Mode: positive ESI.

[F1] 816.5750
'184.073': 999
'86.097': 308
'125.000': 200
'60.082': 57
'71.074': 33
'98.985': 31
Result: Tentative composition C44H83NO10P+. Class: Glycerophospholipids. CE 27.5.
Peak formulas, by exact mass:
m/z 184.073 C5H15NO4P+
m/z 125.000 C2H6O4P+
m/z 86.097 C5H12N+
m/z 60.082 C3H10N+

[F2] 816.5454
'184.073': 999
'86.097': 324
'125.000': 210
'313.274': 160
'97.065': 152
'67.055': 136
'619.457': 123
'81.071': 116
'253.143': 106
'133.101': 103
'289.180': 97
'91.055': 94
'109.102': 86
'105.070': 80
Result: By mass alone: 133.101 C10H13+, 109.102 C8H13+, 105.070 C8H9+, 97.065 C6H9O+, 91.055 C7H7+, 86.097 C5H12N+, 81.071 C6H9+. No confident formula. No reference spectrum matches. CE 27.5.

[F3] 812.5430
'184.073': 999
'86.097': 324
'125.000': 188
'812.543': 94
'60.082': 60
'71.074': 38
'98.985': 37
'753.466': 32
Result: C44H79NO10P+; most likely C44H78NO10P as [M+H]+. No structure assigned. Class: Glycerophospholipids. CE 27.5.
Peak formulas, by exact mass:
m/z 812.543 C44H79NO10P+ (precursor)
m/z 184.073 C5H15NO4P+
m/z 125.000 C2H6O4P+
m/z 86.097 C5H12N+
m/z 60.082 C3H10N+

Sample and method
Species named by the depositors: Coffea arabica
MS platform: Q Exactive
Title: Reference metabolome of Coffea arabica, several tissues, redundant spectra removed
